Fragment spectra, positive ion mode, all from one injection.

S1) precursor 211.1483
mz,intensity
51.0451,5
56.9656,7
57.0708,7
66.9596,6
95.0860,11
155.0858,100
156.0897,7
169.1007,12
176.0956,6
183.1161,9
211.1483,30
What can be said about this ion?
Ion formula C16H19+; adduct and structure open. A better scan would help confirm this. Retention time: 353 s.
Peaks:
  211.1483 precursor
  169.1007 C13H13+ (C3H6 lost)
  155.0858 C12H11+ (C4H8 lost)
  95.0860 C7H11+ (C9H8 lost)
  57.0708 C4H9+ (C12H10 lost)

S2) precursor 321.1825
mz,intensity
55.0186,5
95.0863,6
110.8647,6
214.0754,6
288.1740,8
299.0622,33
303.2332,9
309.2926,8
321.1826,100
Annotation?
Best ion formula, uncertain: C20H26NaO2+. This ion alone may not settle the call. Retention time: 354 s.

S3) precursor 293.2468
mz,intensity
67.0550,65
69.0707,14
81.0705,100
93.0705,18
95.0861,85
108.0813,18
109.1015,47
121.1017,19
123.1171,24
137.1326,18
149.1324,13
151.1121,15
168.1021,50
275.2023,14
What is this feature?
A weak lead: FA 18:3 methyl ester, C19H32O2, [M+H]+. Retention time: 327 s.
Peaks:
  151.1121 C10H15O+ (C9H18O lost)
  149.1324 C11H17+ (C8H16O2 lost)
  137.1326 C10H17+ (C9H16O2 lost)
  123.1171 C9H15+ (C10H18O2 lost)
  121.1017 C9H13+ (C10H20O2 lost)
  109.1015 C8H13+ (C11H20O2 lost)
  95.0861 C7H11+ (C12H22O2 lost)
  93.0705 C7H9+
  81.0705 C6H9+
  69.0707 C5H9+
  67.0550 C5H7+

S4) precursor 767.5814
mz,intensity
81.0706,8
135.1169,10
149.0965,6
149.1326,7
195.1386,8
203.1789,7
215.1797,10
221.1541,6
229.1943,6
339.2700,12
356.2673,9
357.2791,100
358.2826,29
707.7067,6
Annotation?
Tentatively CC(CCC(=O)OC1CCC2(C)C(CCC3C2CC(O)C2(C)C(C(C)CCC(=O)O)CCC32)C1)C1CCC2C3CCC4CC(O)CCC4(C)C3CC(O)C12C or a related isomer (C48H78O7, [M+H]+). Retention time: 346 s.
Peaks:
  357.2791 C24H37O2+
  339.2700 C24H35O+
  221.1541 C14H21O2+
  215.1797 C16H23+
  195.1386 C12H19O2+
  149.1326 C11H17+
  149.0965 C10H13O+
  135.1169 C10H15+
  81.0706 C6H9+

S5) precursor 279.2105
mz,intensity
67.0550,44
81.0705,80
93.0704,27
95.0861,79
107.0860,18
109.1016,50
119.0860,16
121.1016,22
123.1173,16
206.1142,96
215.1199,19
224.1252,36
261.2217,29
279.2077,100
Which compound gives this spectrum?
By mass alone: 123.1173 C9H15+, 121.1016 C9H13+, 119.0860 C9H11+, 109.1016 C8H13+, 107.0860 C8H11+, 95.0861 C7H11+, 93.0704 C7H9+, 81.0705 C6H9+. No confident formula. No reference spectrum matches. Retention time: 320 s.

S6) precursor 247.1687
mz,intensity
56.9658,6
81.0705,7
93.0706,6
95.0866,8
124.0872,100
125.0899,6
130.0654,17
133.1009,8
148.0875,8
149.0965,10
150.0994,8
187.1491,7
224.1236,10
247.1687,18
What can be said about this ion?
Ion formula C16H23O2+; adduct and structure open. A better scan would help confirm this. Retention time: 350 s.

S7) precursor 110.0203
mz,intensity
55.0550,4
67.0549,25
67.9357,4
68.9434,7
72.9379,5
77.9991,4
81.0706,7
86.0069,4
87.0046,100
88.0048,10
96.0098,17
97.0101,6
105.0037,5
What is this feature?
Likely magnesium adduct ion: MgC2H4N3O+. A better scan would help confirm this. Retention time: 338 s.

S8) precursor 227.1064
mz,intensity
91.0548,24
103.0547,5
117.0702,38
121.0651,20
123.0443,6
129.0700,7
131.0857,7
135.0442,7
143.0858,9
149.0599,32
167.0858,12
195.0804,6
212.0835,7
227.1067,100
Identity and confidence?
Tentatively Pinosylvin methyl ether, COc1cc(O)cc(C=Cc2ccccc2)c1 (C15H14O2, [M+H]+). Retention time: 329 s.
Peaks:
  227.1067 precursor
  212.0835 C14H12O2+•
  195.0804 C14H11O+ (CH4O lost)
  167.0858 C13H11+ (C2H4O2 lost)
  149.0599 C9H9O2+ (C6H6 lost)
  143.0858 C11H11+ (C4H4O2 lost)
  135.0442 C8H7O2+ (C7H8 lost)
  131.0857 C10H11+ (C5H4O2 lost)
  129.0700 C10H9+ (C5H6O2 lost)
  123.0443 C7H7O2+ (C8H8 lost)
  121.0651 C8H9O+ (C7H6O lost)
  117.0702 C9H9+ (C6H6O2 lost)
  103.0547 C8H7+ (C7H8O2 lost)
  91.0548 C7H7+ (C8H8O2 lost)
Structure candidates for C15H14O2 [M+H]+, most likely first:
  Pinosylvin methyl ether, COc1cc(O)cc(C=Cc2ccccc2)c1 65%
  C=C1C(OC)=CC(=O)C1C=Cc1ccccc1 4%
  5-methoxy-2-[(E)-2-phenylethenyl]phenol, COc1ccc(C=Cc2ccccc2)c(O)c1 3%
  other 28%

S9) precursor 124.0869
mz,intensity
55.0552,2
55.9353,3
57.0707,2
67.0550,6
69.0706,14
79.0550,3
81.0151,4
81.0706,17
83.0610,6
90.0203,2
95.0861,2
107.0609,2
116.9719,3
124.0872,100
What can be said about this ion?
Best ion formula, uncertain: C6H10N3+. Retention time: 325 s.

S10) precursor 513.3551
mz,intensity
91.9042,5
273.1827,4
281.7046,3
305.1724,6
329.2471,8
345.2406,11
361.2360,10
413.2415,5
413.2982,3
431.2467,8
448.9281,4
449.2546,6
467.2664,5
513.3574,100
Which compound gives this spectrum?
Ion formula C30H50NaO5+; adduct and structure open. A better scan would help confirm this. Retention time: 321 s.

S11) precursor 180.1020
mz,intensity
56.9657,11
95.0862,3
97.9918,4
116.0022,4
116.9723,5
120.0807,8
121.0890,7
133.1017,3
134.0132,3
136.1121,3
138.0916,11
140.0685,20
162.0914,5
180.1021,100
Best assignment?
Ion formula C10H14NO2+; adduct and structure open. Retention time: 334 s.

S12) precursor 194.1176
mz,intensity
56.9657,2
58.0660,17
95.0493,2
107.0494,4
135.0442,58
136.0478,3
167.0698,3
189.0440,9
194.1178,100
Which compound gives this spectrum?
Tentatively (4-carboxyphenyl)methyl-trimethylazanium, C[N+](C)(C)Cc1ccc(C(=O)O)cc1 (C11H16NO2, [M]+). Retention time: 353 s.
Peaks:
  194.1178 precursor
  135.0442 C8H7O2+ (C3H9N lost)
  107.0494 C7H7O+ (C4H9NO lost)
  58.0660 C3H8N+ (C8H8O2 lost)
Structure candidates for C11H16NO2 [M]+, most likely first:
  (4-carboxyphenyl)methyl-trimethylazanium, C[N+](C)(C)Cc1ccc(C(=O)O)cc1 57%
  (3-carboxyphenyl)methyl-trimethylazanium, C[N+](C)(C)Cc1cccc(C(=O)O)c1 6%
  other 37%

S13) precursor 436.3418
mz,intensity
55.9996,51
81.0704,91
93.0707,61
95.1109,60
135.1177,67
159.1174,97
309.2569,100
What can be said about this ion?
Ion formula C26H46NO4+; adduct and structure open. Retention time: 325 s.
Peaks:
  159.1174 C12H15+
  135.1177 C10H15+
  93.0707 C7H9+
  81.0704 C6H9+

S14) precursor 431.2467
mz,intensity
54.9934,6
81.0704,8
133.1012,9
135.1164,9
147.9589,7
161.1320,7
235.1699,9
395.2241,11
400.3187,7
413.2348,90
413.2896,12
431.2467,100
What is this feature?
By mass alone: 133.1012 C10H13+, 81.0704 C6H9+. No confident formula. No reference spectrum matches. Retention time: 343 s.

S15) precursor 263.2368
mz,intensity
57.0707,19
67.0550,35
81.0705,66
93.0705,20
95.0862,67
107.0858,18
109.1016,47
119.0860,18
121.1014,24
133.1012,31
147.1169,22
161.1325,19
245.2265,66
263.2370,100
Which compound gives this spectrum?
Ion formula C18H31O+; adduct and structure open. Class: Fatty Acyls. Retention time: 323 s.
Peaks:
  263.2370 precursor
  245.2265 C18H29+ (H2O lost)
  161.1325 C12H17+ (C6H14O lost)
  147.1169 C11H15+ (C7H16O lost)
  133.1012 C10H13+ (C8H18O lost)
  121.1014 C9H13+ (C9H18O lost)
  119.0860 C9H11+ (C9H20O lost)
  109.1016 C8H13+ (C10H18O lost)
  107.0858 C8H11+ (C10H20O lost)
  95.0862 C7H11+ (C11H20O lost)
  93.0705 C7H9+ (C11H22O lost)
  81.0705 C6H9+ (C12H22O lost)
  67.0550 C5H7+ (C13H24O lost)
  57.0707 C4H9+

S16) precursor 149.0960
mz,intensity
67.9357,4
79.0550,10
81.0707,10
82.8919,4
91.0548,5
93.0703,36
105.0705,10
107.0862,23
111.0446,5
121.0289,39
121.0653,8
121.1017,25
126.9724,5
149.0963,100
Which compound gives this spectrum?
Ion formula C10H13O+; adduct and structure open. Retention time: 336 s.
Peaks:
  149.0963 precursor
  121.1017 C9H13+ (CO lost)
  121.0653 C8H9O+ (C2H4 lost)
  107.0862 C8H11+ (C2H2O lost)
  105.0705 C8H9+ (C2H4O lost)
  93.0703 C7H9+ (C3H4O lost)
  91.0548 C7H7+ (C3H6O lost)
  81.0707 C6H9+ (C4H4O lost)
  79.0550 C6H7+ (C4H6O lost)

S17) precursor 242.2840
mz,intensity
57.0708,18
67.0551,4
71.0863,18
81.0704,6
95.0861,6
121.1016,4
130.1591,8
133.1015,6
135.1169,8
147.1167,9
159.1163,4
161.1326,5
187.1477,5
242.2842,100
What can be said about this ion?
Ion formula C16H36N+; adduct and structure open. Retention time: 322 s.

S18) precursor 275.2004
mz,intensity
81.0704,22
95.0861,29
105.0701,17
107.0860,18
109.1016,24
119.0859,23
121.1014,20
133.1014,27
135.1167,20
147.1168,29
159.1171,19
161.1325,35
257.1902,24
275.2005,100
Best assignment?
Precursor loses H2O to 257.1902. By mass alone: 161.1325 C12H17+, 159.1171 C12H15+, 147.1168 C11H15+, 135.1167 C10H15+, 133.1014 C10H13+, 121.1014 C9H13+, 119.0859 C9H11+, 109.1016 C8H13+, 107.0860 C8H11+, 105.0701 C8H9+, 95.0861 C7H11+, 81.0704 C6H9+. No confident formula. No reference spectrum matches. Retention time: 344 s.

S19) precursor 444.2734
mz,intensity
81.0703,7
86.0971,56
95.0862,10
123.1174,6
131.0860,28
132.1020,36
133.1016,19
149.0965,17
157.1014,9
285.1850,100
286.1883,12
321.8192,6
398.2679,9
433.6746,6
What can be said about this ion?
Ion C26H38NO5+, likely [M+H]+ of C26H37NO5; structure open. Class: Prenol lipids. Retention time: 325 s.
Peaks:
  285.1850 C19H25O2+ (C7H13NO3 lost)
  157.1014 C12H13+
  149.0965 C10H13O+
  133.1016 C10H13+
  132.1020 C6H14NO2+
  131.0860 C10H11+
  123.1174 C9H15+
  95.0862 C7H11+
  86.0971 C5H12N+
  81.0703 C6H9+
Structure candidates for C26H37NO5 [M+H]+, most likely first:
  CCC(C)C(NC(=O)C(C)c1ccc2c(c1)CCC1C(C)(C(=O)O)CCCC21C)C(=O)O (in silico) 10%
  other 90%

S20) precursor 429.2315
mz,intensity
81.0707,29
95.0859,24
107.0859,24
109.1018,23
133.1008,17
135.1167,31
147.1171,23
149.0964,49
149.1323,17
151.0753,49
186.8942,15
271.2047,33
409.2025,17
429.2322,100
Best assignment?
By mass alone: 149.0964 C10H13O+, 147.1171 C11H15+, 135.1167 C10H15+, 109.1018 C8H13+, 107.0859 C8H11+, 95.0859 C7H11+. Candidate ion formulas, none certain: C23H33N4O2S+ 0.09. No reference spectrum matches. Retention time: 348 s.

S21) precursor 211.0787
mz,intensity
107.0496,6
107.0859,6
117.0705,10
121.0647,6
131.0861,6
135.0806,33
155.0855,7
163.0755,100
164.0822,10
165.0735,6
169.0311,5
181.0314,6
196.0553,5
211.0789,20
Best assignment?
Ion C11H15O2S+, likely [M+H]+ of C11H14O2S; structure open. Retention time: 335 s.
Peaks:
  211.0789 precursor
  181.0314 C9H9O2S+ (C2H6 lost)
  165.0735 C10H13S+ (CH2O2 lost)
  163.0755 C10H11O2+ (CH4S lost)
  135.0806 C9H11O+ (C2H4OS lost)
  131.0861 C10H11+ (CH4O2S lost)
  121.0647 C8H9O+ (C3H6OS lost)
  117.0705 C9H9+ (C2H6O2S lost)
  107.0859 C8H11+ (C3H4O2S lost)
  107.0496 C7H7O+ (C4H8OS lost)

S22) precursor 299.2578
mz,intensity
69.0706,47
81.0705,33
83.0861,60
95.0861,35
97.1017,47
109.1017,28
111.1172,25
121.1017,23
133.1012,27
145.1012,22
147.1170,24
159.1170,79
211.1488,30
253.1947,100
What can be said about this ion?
Best ion formula, uncertain: C18H35O3+. Retention time: 326 s.
Peaks:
  159.1170 C12H15+ (C6H20O3 lost)
  147.1170 C11H15+ (C7H20O3 lost)
  145.1012 C11H13+ (C7H22O3 lost)
  133.1012 C10H13+ (C8H22O3 lost)
  121.1017 C9H13+ (C9H22O3 lost)
  111.1172 C8H15+ (C10H20O3 lost)
  109.1017 C8H13+ (C10H22O3 lost)
  97.1017 C7H13+
  95.0861 C7H11+
  83.0861 C6H11+
  81.0705 C6H9+
  69.0706 C5H9+
Structure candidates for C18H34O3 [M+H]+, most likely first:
  FA 18:1+1O, CCCCCCCCC1OC1CCCCCCCC(=O)O 7%
  other 93%

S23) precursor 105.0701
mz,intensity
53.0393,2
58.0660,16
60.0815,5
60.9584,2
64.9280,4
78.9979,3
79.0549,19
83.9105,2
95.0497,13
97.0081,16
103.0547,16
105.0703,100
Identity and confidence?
Ion formula C8H9+; adduct and structure open. Retention time: 349 s.

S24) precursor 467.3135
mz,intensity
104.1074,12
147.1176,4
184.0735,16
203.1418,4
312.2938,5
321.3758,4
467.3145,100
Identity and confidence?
By mass alone: 147.1176 C11H15+, 104.1074 C5H14NO+. Commonly read as 104.1074 (choline), though other structures fit. No confident formula. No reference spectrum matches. Retention time: 341 s.

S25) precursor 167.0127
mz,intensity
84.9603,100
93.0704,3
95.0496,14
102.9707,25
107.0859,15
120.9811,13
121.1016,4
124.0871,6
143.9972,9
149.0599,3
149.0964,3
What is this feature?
Likely inorganic or metal-containing ion. Retention time: 342 s.

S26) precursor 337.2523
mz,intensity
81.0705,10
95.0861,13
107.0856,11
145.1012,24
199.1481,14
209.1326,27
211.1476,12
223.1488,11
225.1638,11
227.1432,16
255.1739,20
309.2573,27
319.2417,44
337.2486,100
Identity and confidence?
Precursor loses H2O to 319.2417, CO to 309.2573. By mass alone: 145.1012 C11H13+, 107.0856 C8H11+, 95.0861 C7H11+, 81.0705 C6H9+. No confident formula. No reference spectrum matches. Retention time: 328 s.

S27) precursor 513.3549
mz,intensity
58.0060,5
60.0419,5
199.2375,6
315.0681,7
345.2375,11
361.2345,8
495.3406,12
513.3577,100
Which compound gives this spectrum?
Best ion formula, uncertain: C30H50NaO5+. A better scan would help confirm this. Retention time: 352 s.

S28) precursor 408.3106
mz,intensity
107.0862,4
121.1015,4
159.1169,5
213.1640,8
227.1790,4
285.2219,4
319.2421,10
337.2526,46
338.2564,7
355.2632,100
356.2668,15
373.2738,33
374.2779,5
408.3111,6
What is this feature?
Tentatively 7alpha-hydroxy-3-oxo-5beta-cholan-24-oate, CC(CCC(=O)O)C1CCC2C3C(O)CC4CC(=O)CCC4(C)C3CCC12C or a related isomer (C24H38O4, [M+NH4]+). Class: Steroids and steroid derivatives. Retention time: 347 s.
Peaks:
  408.3111 precursor
  373.2738 C24H37O3+ (H2O + NH3 lost)
  355.2632 C24H35O2+ (2 H2O + NH3 lost)
  337.2526 C24H33O+ (H9NO3 lost)
  319.2421 C24H31+ (H11NO4 lost)
  213.1640 C16H21+ (C8H21NO4 lost)
  159.1169 C12H15+
  121.1015 C9H13+
  107.0862 C8H11+
Structure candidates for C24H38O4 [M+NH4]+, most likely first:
  Apocholic acid, CC(CCC(=O)O)C1CCC2=C3CCC4CC(O)CCC4(C)C3CC(O)C21C 30%
  7alpha-hydroxy-3-oxo-5beta-cholan-24-oate, CC(CCC(=O)O)C1CCC2C3C(O)CC4CC(=O)CCC4(C)C3CCC12C 12%
  other 58%

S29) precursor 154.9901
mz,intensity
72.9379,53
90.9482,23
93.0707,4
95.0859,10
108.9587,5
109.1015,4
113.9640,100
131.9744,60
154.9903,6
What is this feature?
Likely inorganic or metal-containing ion. Retention time: 343 s.

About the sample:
Sample origin: Rattus norvegicus
Mass spectrometer: Q Exactive
Study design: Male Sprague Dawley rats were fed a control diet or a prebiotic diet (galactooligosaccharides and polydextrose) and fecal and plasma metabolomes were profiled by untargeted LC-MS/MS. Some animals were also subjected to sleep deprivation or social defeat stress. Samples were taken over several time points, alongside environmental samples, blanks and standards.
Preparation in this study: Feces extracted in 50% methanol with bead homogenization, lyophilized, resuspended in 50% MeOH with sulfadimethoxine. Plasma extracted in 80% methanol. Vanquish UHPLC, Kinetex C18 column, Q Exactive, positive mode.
Strain: Sprague Dawley
Material: feces
Method: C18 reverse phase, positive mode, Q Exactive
Time: time point 2
Latitude and longitude as deposited: 42.06 N, 87.67 W
Treatment: control diet
Extract: methanol-water methanol-water (1:1)
Dataset: ONR Primary - Stool and Plasma
Keywords: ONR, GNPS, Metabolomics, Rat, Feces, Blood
